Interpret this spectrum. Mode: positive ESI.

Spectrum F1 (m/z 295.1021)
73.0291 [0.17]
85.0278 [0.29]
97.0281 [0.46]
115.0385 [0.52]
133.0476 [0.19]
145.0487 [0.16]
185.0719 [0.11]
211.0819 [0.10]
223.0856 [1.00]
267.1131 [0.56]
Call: The ion is C11H19O9+. Some main peaks are unassigned, so the spectrum may be mixed. RT = 3.8 min

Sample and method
Source given for the study: food metagenome
Instrument: maXis
Method: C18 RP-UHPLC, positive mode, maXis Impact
Extract: ethanol
Dataset: GFOP - Food - Plate8 normalLQ
Keywords: Global FoodOmics, GFOP, food, beverage, liquid, metabolome
MassIVE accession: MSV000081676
